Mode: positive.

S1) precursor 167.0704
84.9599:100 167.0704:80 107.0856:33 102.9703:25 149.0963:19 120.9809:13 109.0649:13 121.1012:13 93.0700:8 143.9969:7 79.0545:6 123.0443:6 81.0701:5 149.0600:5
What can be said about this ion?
Likely formula C9H10O3 ([M+H]+, ion C9H11O3+). Some main peaks are unassigned, so the spectrum may be mixed. tR 142 s.

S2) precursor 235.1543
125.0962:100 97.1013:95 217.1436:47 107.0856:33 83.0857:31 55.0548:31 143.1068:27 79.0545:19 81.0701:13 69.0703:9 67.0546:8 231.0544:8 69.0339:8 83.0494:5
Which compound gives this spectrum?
A weak lead: MG 8:0;O, C11H22O5, [M+H]+. Estimated probability 0.76. tR 137 s.
Peak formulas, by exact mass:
  m/z 55.0548 C4H7+
  m/z 67.0546 C5H7+
  m/z 69.0339 C4H5O+
  m/z 69.0703 C5H9+
  m/z 79.0545 C6H7+
  m/z 81.0701 C6H9+
  m/z 83.0494 C5H7O+
  m/z 83.0857 C6H11+
  m/z 97.1013 C7H13+
  m/z 107.0856 C8H11+
  m/z 143.1068 C8H15O2+ (loss of C3H8O3)
  m/z 217.1436 C11H21O4+ (loss of H2O)

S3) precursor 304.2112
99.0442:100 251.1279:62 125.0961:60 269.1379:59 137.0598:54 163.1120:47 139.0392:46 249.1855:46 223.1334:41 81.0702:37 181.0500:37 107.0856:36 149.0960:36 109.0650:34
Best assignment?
A weak lead: CAR 8:0;O, C15H29NO5, [M+H]+. This scan alone may not settle the call. Estimated probability 0.56. tR 142 s.
Peak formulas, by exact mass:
  m/z 81.0702 C6H9+
  m/z 99.0442 C5H7O2+
  m/z 107.0856 C8H11+
  m/z 109.0650 C7H9O+
  m/z 137.0598 C8H9O2+
  m/z 139.0392 C7H7O3+
  m/z 149.0960 C10H13O+
  m/z 163.1120 C11H15O+
  m/z 223.1334 C13H19O3+ (loss of C2H11NO2)

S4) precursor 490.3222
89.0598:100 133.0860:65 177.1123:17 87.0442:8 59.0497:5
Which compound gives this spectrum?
[M+NH4]+ of C21H44O11, probably COCCOCCOCCOCCOCCOCCOCCOCCOCCOCCO. Likely class: Organooxygen compounds. Estimated probability 0.72. tR 143 s.
Peak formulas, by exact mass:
  m/z 59.0497 C3H7O+
  m/z 87.0442 C4H7O2+
  m/z 89.0598 C4H9O2+
  m/z 133.0860 C6H13O3+
  m/z 177.1123 C8H17O4+
Candidates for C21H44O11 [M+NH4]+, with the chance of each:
  COCCOCCOCCOCCOCCOCCOCCOCCOCCOCCO, p=0.72
  other, p=0.28

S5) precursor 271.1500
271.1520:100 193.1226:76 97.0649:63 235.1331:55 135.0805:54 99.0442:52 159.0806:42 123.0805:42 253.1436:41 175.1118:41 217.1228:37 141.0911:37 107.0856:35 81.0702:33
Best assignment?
Low-mass fragments fit 107.0856 C8H11+, 81.0702 C6H9+. tR 142 s.

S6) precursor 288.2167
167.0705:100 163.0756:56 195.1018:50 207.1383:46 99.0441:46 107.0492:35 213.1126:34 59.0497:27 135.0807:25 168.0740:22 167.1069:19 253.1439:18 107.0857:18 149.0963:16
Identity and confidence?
Tentative composition C15H30NO4+. This scan alone may not settle the call. Some main peaks are unassigned, so the spectrum may be mixed. tR 136 s.

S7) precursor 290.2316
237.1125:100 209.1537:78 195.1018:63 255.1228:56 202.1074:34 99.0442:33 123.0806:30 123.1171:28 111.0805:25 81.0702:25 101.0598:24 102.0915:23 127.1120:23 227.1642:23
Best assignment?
Tentative composition C15H32NO4+. Estimated probability 0.61. tR 134 s.
Peak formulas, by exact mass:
  m/z 81.0702 C6H9+
  m/z 99.0442 C5H7O2+
  m/z 101.0598 C5H9O2+
  m/z 111.0805 C7H11O+
  m/z 123.1171 C9H15+
  m/z 127.1120 C8H15O+
  m/z 209.1537 C13H21O2+ (loss of C2H11NO2)
  m/z 227.1642 C13H23O3+ (loss of C2H9NO)

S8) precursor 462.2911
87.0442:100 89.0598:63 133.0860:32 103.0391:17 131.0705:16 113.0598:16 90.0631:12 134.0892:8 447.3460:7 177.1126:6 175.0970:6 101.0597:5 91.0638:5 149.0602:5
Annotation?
Likely formula C19H40O11 ([M+NH4]+, ion C19H44NO11+). Likely class: Organooxygen compounds. Estimated probability 0.74. tR 131 s.
Peak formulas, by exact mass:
  m/z 87.0442 C4H7O2+
  m/z 89.0598 C4H9O2+
  m/z 101.0597 C5H9O2+
  m/z 103.0391 C4H7O3+
  m/z 113.0598 C6H9O2+
  m/z 131.0705 C6H11O3+
  m/z 133.0860 C6H13O3+
  m/z 149.0602 C9H9O2+
  m/z 175.0970 C8H15O4+
  m/z 177.1126 C8H17O4+
Candidates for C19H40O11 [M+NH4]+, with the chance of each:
  COC(O)COCCOCCOCCOCCOCCOCCOCCOCCO, p=0.18
  OCCOCCOCCOCCOCCOCCOCCOCCOCCOCO, p=0.05
  other, p=0.77

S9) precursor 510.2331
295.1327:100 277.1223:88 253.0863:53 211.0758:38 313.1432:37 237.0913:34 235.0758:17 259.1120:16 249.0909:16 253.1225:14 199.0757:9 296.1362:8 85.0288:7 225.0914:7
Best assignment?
Likely formula C25H32O10 ([M+NH4]+, ion C25H36NO10+). Estimated probability 1.00. tR 146 s.
Peak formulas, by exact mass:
  m/z 85.0288 C4H5O2+
  m/z 199.0757 C13H11O2+
  m/z 211.0758 C14H11O2+
  m/z 225.0914 C15H13O2+
  m/z 235.0758 C16H11O2+
  m/z 237.0913 C16H13O2+
  m/z 249.0909 C17H13O2+
  m/z 253.0863 C16H13O3+
  m/z 253.1225 C17H17O2+
  m/z 259.1120 C19H15O+
  m/z 277.1223 C19H17O2+
  m/z 313.1432 C19H21O4+

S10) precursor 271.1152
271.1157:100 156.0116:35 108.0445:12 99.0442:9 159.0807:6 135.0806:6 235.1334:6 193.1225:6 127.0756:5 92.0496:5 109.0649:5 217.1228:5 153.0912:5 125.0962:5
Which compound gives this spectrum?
Composition C11H20NaO6+; not identified further. Another ion of the same compound would help confirm this. tR 135 s.

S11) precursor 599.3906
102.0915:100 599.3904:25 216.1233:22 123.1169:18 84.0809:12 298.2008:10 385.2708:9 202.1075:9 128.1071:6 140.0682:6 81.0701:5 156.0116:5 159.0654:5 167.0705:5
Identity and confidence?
Low-mass fragments fit 123.1169 C9H15+, 84.0809 C5H10N+, 81.0701 C6H9+. Candidate ion formulas, none certain: C31H55N2O9+, score 0.38. tR 131 s.

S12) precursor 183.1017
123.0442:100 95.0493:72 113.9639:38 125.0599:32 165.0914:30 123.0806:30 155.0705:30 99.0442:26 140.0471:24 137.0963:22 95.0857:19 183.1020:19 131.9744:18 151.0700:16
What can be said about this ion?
Likely formula C10H14O3 ([M+H]+, ion C10H15O3+). Estimated probability 0.78. tR 145 s.
Peak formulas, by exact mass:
  m/z 95.0493 C6H7O+ (loss of C4H8O2)
  m/z 95.0857 C7H11+ (loss of C3H4O3)
  m/z 99.0442 C5H7O2+ (loss of C5H8O)
  m/z 123.0442 C7H7O2+ (loss of C3H8O)
  m/z 125.0599 C7H9O2+ (loss of C3H6O)
  m/z 137.0963 C9H13O+ (loss of CH2O2)
  m/z 140.0471 C7H8O3+•
  m/z 155.0705 C8H11O3+ (loss of C2H4)
  m/z 165.0914 C10H13O2+ (loss of H2O)
  m/z 183.1020 precursor

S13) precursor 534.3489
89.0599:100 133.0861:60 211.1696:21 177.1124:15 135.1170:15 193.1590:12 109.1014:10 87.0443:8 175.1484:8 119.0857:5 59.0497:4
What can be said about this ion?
Likely formula C23H48O12 ([M+NH4]+, ion C23H52NO12+). Likely class: Organooxygen compounds. Estimated probability 0.81. tR 148 s.
Peak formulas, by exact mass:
  m/z 59.0497 C3H7O+
  m/z 87.0443 C4H7O2+
  m/z 89.0599 C4H9O2+
  m/z 109.1014 C8H13+
  m/z 119.0857 C9H11+
  m/z 133.0861 C6H13O3+
  m/z 135.1170 C10H15+
  m/z 175.1484 C13H19+
  m/z 177.1124 C8H17O4+
  m/z 193.1590 C13H21O+
  m/z 211.1696 C13H23O2+
Candidates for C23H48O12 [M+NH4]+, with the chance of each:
  COCCOCCOCCOCCOCCOCCOCCOCCOCCOCCOCCO, p=0.13
  CC(O)COCCOCCOCCOCCOCCOCCOCCOCCOCCOCCO, p=0.04
  other, p=0.83

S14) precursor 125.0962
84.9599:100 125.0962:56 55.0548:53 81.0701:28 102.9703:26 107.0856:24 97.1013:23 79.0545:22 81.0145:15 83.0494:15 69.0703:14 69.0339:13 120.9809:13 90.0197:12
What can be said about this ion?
Composition C8H13O+; not identified further. May be an in-source fragment. Estimated probability 1.00. tR 136 s.
Peak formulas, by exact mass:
  m/z 55.0548 C4H7+ (loss of C4H6O)
  m/z 69.0339 C4H5O+ (loss of C4H8)
  m/z 69.0703 C5H9+ (loss of C3H4O)
  m/z 79.0545 C6H7+ (loss of C2H6O)
  m/z 81.0701 C6H9+ (loss of C2H4O)
  m/z 83.0494 C5H7O+ (loss of C3H6)
  m/z 97.1013 C7H13+ (loss of CO)
  m/z 107.0856 C8H11+ (loss of H2O)

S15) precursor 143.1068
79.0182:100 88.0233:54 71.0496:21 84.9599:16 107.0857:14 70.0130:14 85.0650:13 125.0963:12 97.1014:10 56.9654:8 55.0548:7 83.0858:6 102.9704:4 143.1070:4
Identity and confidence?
Likely formula C8H14O2 ([M+H]+, ion C8H15O2+). Some main peaks are unassigned, so the spectrum may be mixed. tR 147 s.

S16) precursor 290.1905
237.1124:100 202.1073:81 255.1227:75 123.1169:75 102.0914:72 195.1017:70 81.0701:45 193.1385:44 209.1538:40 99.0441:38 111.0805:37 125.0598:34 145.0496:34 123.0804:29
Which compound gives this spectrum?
Low-mass fragments fit 123.1169 C9H15+, 81.0701 C6H9+. tR 132 s.

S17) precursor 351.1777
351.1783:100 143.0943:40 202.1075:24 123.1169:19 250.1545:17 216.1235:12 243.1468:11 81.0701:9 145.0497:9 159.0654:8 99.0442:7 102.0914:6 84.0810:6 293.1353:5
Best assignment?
Low-mass fragments fit 123.1169 C9H15+, 84.0810 C5H10N+, 81.0701 C6H9+. Candidate ion formulas, none certain: C14H27N2O8+, score 0.09. tR 143 s.

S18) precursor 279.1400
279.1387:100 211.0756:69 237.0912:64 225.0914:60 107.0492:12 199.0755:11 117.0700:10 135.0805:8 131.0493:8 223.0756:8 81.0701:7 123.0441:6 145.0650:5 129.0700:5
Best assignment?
Likely formula C19H18O2 ([M+H]+, ion C19H19O2+). Estimated probability 0.90. tR 140 s.
Peak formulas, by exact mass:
  m/z 81.0701 C6H9+
  m/z 107.0492 C7H7O+
  m/z 117.0700 C9H9+
  m/z 123.0441 C7H7O2+
  m/z 129.0700 C10H9+
  m/z 131.0493 C9H7O+
  m/z 135.0805 C9H11O+
  m/z 145.0650 C10H9O+
  m/z 199.0755 C13H11O2+ (loss of C6H8)
  m/z 211.0756 C14H11O2+ (loss of C5H8)
  m/z 223.0756 C15H11O2+ (loss of C4H8)
  m/z 225.0914 C15H13O2+ (loss of C4H6)
  m/z 237.0912 C16H13O2+ (loss of C3H6)
  m/z 279.1387 precursor
Candidates, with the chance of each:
  Oc1ccc2cc1Oc1ccc(cc1)CCC=CC=CC2 as [M+H]+, p=0.30
  Oc1ccc2cc1Oc1ccc(cc1)CCC=CC(O)CC2 as [M+H-H2O]+, p=0.05
  other, p=0.65

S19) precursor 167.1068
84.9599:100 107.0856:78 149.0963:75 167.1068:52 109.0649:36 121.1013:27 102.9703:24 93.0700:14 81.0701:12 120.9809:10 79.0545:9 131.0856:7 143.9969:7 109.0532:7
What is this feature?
Composition C10H15O2+; not identified further. Estimated probability 1.00. tR 137 s.
Peak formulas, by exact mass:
  m/z 79.0545 C6H7+ (loss of C4H8O2)
  m/z 81.0701 C6H9+ (loss of C4H6O2)
  m/z 93.0700 C7H9+ (loss of C3H6O2)
  m/z 107.0856 C8H11+ (loss of C2H4O2)
  m/z 109.0649 C7H9O+ (loss of C3H6O)
  m/z 131.0856 C10H11+ (loss of 2 H2O)
  m/z 149.0963 C10H13O+ (loss of H2O)
  m/z 167.1068 precursor

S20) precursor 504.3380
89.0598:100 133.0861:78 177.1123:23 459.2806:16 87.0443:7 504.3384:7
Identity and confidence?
Tentatively CCOCCOCCOCCOCCOCCOCCOCCOCCOCCOCCO (C22H46O11, [M+NH4]+). Likely class: Organooxygen compounds. Estimated probability 0.64. tR 133 s.
Peak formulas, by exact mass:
  m/z 87.0443 C4H7O2+
  m/z 89.0598 C4H9O2+
  m/z 133.0861 C6H13O3+
  m/z 177.1123 C8H17O4+
  m/z 459.2806 C20H43O11+ (loss of C2H7N)
  m/z 504.3384 precursor
Candidates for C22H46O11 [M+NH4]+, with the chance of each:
  CCOCCOCCOCCOCCOCCOCCOCCOCCOCCOCCO, p=0.64
  OCCOCCOCCOCCOCCCCOCCOCCOCCOCCOCCO, p=0.03
  other, p=0.33

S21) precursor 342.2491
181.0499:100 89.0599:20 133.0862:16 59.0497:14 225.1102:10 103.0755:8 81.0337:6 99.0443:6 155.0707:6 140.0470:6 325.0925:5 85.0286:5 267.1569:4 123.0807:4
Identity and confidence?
Likely formula C15H32O7 ([M+NH4]+, ion C15H36NO7+). tR 146 s.

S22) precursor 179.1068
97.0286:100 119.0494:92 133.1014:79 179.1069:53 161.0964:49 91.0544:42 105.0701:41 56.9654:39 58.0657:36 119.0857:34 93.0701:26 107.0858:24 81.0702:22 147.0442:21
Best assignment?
Likely formula C11H14O2 ([M+H]+, ion C11H15O2+). Estimated probability 0.81. tR 146 s.
Peak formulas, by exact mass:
  m/z 81.0702 C6H9+ (loss of C5H6O2)
  m/z 91.0544 C7H7+ (loss of C4H8O2)
  m/z 93.0701 C7H9+ (loss of C4H6O2)
  m/z 97.0286 C5H5O2+ (loss of C6H10)
  m/z 105.0701 C8H9+ (loss of C3H6O2)
  m/z 107.0858 C8H11+ (loss of C3H4O2)
  m/z 119.0494 C8H7O+ (loss of C3H8O)
  m/z 119.0857 C9H11+ (loss of C2H4O2)
  m/z 133.1014 C10H13+ (loss of CH2O2)
  m/z 161.0964 C11H13O+ (loss of H2O)
  m/z 179.1069 precursor

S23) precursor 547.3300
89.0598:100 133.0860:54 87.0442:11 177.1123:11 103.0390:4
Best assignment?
[M+H]+ of C24H50O13, probably dodecaethylene glycol, OCCOCCOCCOCCOCCOCCOCCOCCOCCOCCOCCOCCO. Likely class: Organooxygen compounds. Estimated probability 0.84. tR 143 s.
Peak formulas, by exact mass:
  m/z 87.0442 C4H7O2+
  m/z 89.0598 C4H9O2+ (*CCOCCO)
  m/z 103.0390 C4H7O3+
  m/z 133.0860 C6H13O3+ (*CCOCCOCCO)
  m/z 177.1123 C8H17O4+ (*CCOCCOCCOCCO)
Candidates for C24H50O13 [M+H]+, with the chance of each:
  dodecaethylene glycol, OCCOCCOCCOCCOCCOCCOCCOCCOCCOCCOCCOCCO, p=0.84
  other, p=0.16

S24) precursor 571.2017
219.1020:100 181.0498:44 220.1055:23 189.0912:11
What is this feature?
Tentative composition C26H35O14+. Estimated probability 0.85. tR 137 s.
Peak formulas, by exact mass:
  m/z 181.0498 C9H9O4+
  m/z 189.0912 C12H13O2+
  m/z 219.1020 C13H15O3+

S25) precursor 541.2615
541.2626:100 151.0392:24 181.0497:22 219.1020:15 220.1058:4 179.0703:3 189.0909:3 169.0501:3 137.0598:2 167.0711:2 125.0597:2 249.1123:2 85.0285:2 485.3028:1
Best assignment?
[M+K]+ of C22H46O12, probably undecaethylene glycol, OCCOCCOCCOCCOCCOCCOCCOCCOCCOCCOCCO. Likely class: Organooxygen compounds. Another ion of the same compound would help confirm this. Estimated probability 0.84. tR 138 s.
Peak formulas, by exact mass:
  m/z 85.0285 C4H5O2+
  m/z 125.0597 C7H9O2+
  m/z 137.0598 C8H9O2+
  m/z 151.0392 C8H7O3+
  m/z 167.0711 C9H11O3+
  m/z 169.0501 C8H9O4+
  m/z 179.0703 C10H11O3+
  m/z 181.0497 C9H9O4+
  m/z 189.0909 C12H13O2+
  m/z 219.1020 C13H15O3+
  m/z 249.1123 C14H17O4+
  m/z 541.2626 precursor

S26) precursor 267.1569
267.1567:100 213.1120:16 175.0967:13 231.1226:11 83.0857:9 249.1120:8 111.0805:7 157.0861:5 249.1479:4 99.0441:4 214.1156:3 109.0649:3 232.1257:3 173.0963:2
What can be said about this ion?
Likely formula C13H24O4 ([M+Na]+, ion C13H24NaO4+). Another ion of the same compound would help confirm this. Estimated probability 0.88. tR 135 s.
Peak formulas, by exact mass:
  m/z 83.0857 C6H11+
  m/z 99.0441 C5H7O2+
  m/z 109.0649 C7H9O+
  m/z 111.0805 C7H11O+
  m/z 157.0861 C8H13O3+
  m/z 175.0967 C8H15O4+ (loss of C5H9Na)
  m/z 267.1567 precursor

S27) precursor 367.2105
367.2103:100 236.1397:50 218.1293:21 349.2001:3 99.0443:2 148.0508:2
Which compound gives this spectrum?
Tentatively delta14-9-PhytoF, CCC(O)C=CC(O)C1CC(O)C(CCCCCCCC(=O)O)O1 or a related isomer (C18H32O6, [M+Na]+). Estimated probability 0.56. tR 146 s.
Peak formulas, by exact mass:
  m/z 99.0443 C5H7O2+
  m/z 349.2001 C18H30NaO5+ (loss of H2O)
  m/z 367.2103 precursor
Candidates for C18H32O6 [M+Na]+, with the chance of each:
  delta14-9-PhytoF, CCC(O)C=CC(O)C1CC(O)C(CCCCCCCC(=O)O)O1, p=0.14
  delta10-13-PhytoF, CCC1OC(C(O)C=CC(O)CCCCCCCC(=O)O)CC1O, p=0.06
  delta14-10-PhytoF, CCC(O)C=CC1OC(C(O)CCCCCCCC(=O)O)CC1O, p=0.06
  FA 18:2+4O, CCC(O)C1CC(O)C(C=CC(O)CCCCCCCC(=O)O)O1, p=0.06
  CCC(O)C1CC(O)C(CC=CCC(O)CCCCCC(=O)O)O1, p=0.05
  other, p=0.63

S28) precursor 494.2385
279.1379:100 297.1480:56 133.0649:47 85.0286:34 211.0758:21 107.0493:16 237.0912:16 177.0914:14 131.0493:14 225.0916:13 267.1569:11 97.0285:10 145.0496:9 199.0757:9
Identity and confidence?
Likely formula C25H32O9 ([M+NH4]+, ion C25H36NO9+). Estimated probability 0.95. tR 134 s.
Peak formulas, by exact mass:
  m/z 85.0286 C4H5O2+
  m/z 97.0285 C5H5O2+
  m/z 107.0493 C7H7O+
  m/z 131.0493 C9H7O+
  m/z 133.0649 C9H9O+
  m/z 145.0496 C6H9O4+
  m/z 177.0914 C11H13O2+
  m/z 199.0757 C13H11O2+
  m/z 211.0758 C14H11O2+
  m/z 225.0916 C15H13O2+
  m/z 237.0912 C16H13O2+
  m/z 297.1480 C19H21O3+

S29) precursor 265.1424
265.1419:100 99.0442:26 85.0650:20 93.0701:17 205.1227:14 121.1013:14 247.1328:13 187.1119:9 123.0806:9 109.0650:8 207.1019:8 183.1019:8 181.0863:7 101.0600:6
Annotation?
Tentative composition C13H22NaO4+. Another ion of the same compound would help confirm this. Estimated probability 0.81. tR 144 s.
Peak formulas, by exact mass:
  m/z 85.0650 C5H9O+
  m/z 93.0701 C7H9+
  m/z 99.0442 C5H7O2+
  m/z 101.0600 C5H9O2+
  m/z 109.0650 C7H9O+
  m/z 181.0863 C10H13O3+ (loss of C3H9NaO)
  m/z 183.1019 C10H15O3+ (loss of C3H7NaO)
  m/z 187.1119 C13H15O+ (loss of H7NaO3)
  m/z 205.1227 C13H17O2+ (loss of H5NaO2)
  m/z 265.1419 precursor

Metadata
Source: Homo sapiens
Instrument: Q Exactive
Preparation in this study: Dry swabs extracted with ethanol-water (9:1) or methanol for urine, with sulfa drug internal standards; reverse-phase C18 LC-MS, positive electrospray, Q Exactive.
Extract: ethanol-water (9:1)
Clinical group: healthy
Material: nasal cavity
Method: C18 positive ESI, Q Exactive
Dataset: Amerindians UrbanizationGradient
Keywords: feces, urine, skin, urban
MassIVE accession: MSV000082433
